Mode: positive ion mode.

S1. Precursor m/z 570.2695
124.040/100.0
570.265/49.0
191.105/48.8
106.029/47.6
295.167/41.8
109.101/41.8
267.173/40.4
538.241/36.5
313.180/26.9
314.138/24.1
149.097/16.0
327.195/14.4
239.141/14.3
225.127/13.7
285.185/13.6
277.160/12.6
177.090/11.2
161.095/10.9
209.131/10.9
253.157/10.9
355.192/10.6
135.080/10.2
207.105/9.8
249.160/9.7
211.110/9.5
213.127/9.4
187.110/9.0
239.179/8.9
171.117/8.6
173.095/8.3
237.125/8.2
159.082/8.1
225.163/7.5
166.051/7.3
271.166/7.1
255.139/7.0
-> Composition C31H40NO9+; not identified further. Class: Prenol lipids. A better scan would help confirm this. It comes off at 5.0 min.
Peak assignments: 570.265 precursor | 538.241 C30H36NO8+ | 327.195 C21H27O3+ | 314.138 C18H20NO4+ | 313.180 C20H25O3+ | 295.167 C20H23O2+ | 285.185 C19H25O2+ | 277.160 C20H21O+ | 271.166 C18H23O2+ | 267.173 C19H23O+ | 255.139 C17H19O2+ | 253.157 C18H21O+ | 249.160 C19H21+ | 239.179 C18H23+ | 239.141 C17H19O+ | 237.125 C17H17O+ | 225.163 C17H21+ | 225.127 C16H17O+ | 213.127 C15H17O+ | 211.110 C15H15O+ | 209.131 C16H17+ | 191.105 C12H15O2+ | 187.110 C13H15O+ | 177.090 C11H13O2+ | 173.095 C12H13O+ | 171.117 C13H15+ | 166.051 C8H8NO3+ | 161.095 C11H13O+ | 159.082 C11H11O+ | 149.097 C10H13O+ | 135.080 C9H11O+ | 109.101 C8H13+

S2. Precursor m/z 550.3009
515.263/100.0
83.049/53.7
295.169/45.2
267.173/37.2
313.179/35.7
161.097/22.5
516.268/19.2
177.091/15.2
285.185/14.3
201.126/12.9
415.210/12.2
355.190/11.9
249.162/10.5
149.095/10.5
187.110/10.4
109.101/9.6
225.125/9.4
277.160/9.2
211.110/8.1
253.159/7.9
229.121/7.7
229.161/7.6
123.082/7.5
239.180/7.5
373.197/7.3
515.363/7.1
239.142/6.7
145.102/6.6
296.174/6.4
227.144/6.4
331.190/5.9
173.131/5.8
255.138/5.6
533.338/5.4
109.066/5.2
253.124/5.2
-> [M+NH4]+ of C29H40O9; a weak lead is CC=C(C)C(=O)OC1C(C)=CC23OC2(CC(C)C3OC(C)=O)C(=O)C(C)C(OC(C)=O)C2C(C1O)C2(C)C or something close to it. Class: Prenol lipids. It comes off at 5.2 min.
Peak assignments: 515.263 C29H39O8+ | 415.210 C24H31O6+ | 373.197 C22H29O5+ | 355.190 C22H27O4+ | 331.190 C20H27O4+ | 313.179 C20H25O3+ | 295.169 C20H23O2+ | 285.185 C19H25O2+ | 277.160 C20H21O+ | 267.173 C19H23O+ | 255.138 C17H19O2+ | 253.159 C18H21O+ | 253.124 C17H17O2+ | 249.162 C19H21+ | 239.180 C18H23+ | 239.142 C17H19O+ | 229.161 C16H21O+ | 229.121 C15H17O2+ | 227.144 C16H19O+ | 225.125 C16H17O+ | 211.110 C15H15O+ | 201.126 C14H17O+ | 187.110 C13H15O+ | 177.091 C11H13O2+ | 173.131 C13H17+ | 161.097 C11H13O+ | 149.095 C10H13O+ | 145.102 C11H13+ | 123.082 C8H11O+ | 109.101 C8H13+ | 109.066 C7H9O+ | 83.049 C5H7O+
Chance of each structure for C29H40O9 [M+NH4]+: 9% CC=C(C)C(=O)OC1C(C)=CC23OC2(CC(C)C3OC(C)=O)C(=O)C(C)C(OC(C)=O)C2C(C1O)C2(C)C | 6% CC=C(C)C(=O)OC1C(O)C(C)=CC23OC2(CC(C)C3OC(C)=O)C(=O)C(C)C(OC(C)=O)C2C1C2(C)C | 85% not listed

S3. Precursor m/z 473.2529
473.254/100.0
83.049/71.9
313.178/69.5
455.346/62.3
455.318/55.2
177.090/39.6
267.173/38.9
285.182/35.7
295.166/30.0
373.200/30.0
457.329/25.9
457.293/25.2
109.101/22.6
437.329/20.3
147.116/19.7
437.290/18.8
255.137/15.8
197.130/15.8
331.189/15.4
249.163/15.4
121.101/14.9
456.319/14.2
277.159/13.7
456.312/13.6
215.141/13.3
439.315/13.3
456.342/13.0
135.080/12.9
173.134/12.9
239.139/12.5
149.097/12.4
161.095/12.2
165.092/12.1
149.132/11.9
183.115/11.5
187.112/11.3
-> Ion formula probably C27H37O7+. It comes off at 5.2 min.
Peak assignments: 473.254 precursor | 373.200 C22H29O5+ | 331.189 C20H27O4+ | 313.178 C20H25O3+ | 295.166 C20H23O2+ | 285.182 C19H25O2+ | 277.159 C20H21O+ | 267.173 C19H23O+ | 255.137 C17H19O2+ | 249.163 C19H21+ | 215.141 C15H19O+ | 197.130 C15H17+ | 187.112 C13H15O+ | 183.115 C14H15+ | 177.090 C11H13O2+ | 165.092 C10H13O2+ | 161.095 C11H13O+ | 149.097 C10H13O+ | 147.116 C11H15+ | 135.080 C9H11O+ | 109.101 C8H13+ | 83.049 C5H7O+

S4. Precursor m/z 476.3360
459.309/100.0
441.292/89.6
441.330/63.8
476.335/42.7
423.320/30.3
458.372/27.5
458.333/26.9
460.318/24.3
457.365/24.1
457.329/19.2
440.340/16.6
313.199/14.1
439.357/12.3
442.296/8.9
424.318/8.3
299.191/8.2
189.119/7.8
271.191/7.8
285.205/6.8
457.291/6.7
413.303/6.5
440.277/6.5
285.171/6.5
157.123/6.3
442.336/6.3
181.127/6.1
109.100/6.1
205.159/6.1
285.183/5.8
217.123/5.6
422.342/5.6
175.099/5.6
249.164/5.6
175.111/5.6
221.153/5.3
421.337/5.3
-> Ion formula probably C28H46NO5+. It comes off at 5.1 min.

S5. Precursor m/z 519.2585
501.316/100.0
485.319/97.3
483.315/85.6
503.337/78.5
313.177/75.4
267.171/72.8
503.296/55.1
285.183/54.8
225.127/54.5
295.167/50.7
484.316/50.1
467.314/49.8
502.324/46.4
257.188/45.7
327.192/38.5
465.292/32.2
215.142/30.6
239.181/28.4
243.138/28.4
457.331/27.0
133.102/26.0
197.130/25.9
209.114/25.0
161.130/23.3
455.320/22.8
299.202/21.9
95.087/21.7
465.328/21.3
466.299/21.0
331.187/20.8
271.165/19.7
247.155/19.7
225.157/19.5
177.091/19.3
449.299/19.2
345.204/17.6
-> Ion formula probably C28H39O9+. It comes off at 5.1 min.
Peak assignments: 345.204 C21H29O4+ | 331.187 C20H27O4+ | 327.192 C21H27O3+ | 313.177 C20H25O3+ | 299.202 C20H27O2+ | 295.167 C20H23O2+ | 285.183 C19H25O2+ | 271.165 C18H23O2+ | 267.171 C19H23O+ | 257.188 C18H25O+ | 247.155 C12H23O5+ | 243.138 C16H19O2+ | 239.181 C18H23+ | 225.127 C16H17O+ | 215.142 C15H19O+ | 209.114 C12H17O3+ | 197.130 C15H17+ | 177.091 C11H13O2+ | 133.102 C10H13+ | 95.087 C7H11+

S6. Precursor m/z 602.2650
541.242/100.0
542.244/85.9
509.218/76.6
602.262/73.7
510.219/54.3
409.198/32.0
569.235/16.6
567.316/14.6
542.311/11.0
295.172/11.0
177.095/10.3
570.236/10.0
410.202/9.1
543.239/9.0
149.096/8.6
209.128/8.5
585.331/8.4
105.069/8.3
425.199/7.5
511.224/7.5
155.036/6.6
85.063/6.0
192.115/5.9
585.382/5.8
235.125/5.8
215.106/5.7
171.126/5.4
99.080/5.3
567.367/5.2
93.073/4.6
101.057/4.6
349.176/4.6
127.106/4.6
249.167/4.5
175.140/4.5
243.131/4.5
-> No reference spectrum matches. Formula: undetermined. Losses from the precursor: CH4O to 570.236, C2H4O2 to 542.244. It comes off at 5.1 min.

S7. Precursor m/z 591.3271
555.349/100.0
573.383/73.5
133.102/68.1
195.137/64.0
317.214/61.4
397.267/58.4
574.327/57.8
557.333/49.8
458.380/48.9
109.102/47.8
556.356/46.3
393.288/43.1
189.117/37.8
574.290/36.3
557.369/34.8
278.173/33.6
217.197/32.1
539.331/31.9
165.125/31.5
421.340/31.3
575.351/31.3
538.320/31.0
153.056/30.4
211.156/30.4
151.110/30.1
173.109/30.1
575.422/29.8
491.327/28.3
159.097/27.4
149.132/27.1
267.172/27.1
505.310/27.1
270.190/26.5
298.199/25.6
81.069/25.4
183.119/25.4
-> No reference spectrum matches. Formula: undetermined. Losses from the precursor: HCl to 555.349. Low-mass fragments fit 109.102 C8H13+. It comes off at 5.2 min.

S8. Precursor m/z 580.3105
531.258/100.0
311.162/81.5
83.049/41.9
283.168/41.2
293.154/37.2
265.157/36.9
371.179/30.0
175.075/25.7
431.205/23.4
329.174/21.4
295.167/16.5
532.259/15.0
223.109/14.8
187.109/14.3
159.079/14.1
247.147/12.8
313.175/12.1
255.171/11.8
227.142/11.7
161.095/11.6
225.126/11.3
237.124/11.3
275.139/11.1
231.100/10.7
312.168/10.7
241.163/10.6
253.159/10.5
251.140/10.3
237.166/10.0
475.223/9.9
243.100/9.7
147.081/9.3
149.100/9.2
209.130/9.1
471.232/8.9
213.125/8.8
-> Ion formula probably C30H46NO10+. It comes off at 5.2 min.
Peak assignments: 531.258 C29H39O9+ | 471.232 C27H35O7+ | 431.205 C24H31O7+ | 329.174 C20H25O4+ | 311.162 C20H23O3+ | 295.167 C20H23O2+ | 293.154 C20H21O2+ | 283.168 C19H23O2+ | 265.157 C19H21O+ | 255.171 C18H23O+ | 253.159 C18H21O+ | 251.140 C18H19O+ | 247.147 C19H19+ | 243.100 C15H15O3+ | 237.166 C11H25O5+ | 231.100 C14H15O3+ | 227.142 C16H19O+ | 225.126 C16H17O+ | 223.109 C16H15O+ | 213.125 C15H17O+ | 209.130 C16H17+ | 175.075 C11H11O2+ | 161.095 C11H13O+ | 159.079 C11H11O+ | 147.081 C10H11O+ | 83.049 C5H7O+

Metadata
Source given for the study: eudicotyledons
Acquired on: Maxis II q-TOF
Preparation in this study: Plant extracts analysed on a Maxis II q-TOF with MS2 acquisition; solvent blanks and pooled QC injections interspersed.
Dataset: Various plant parts
Keywords: Euphorbia, LC-MS
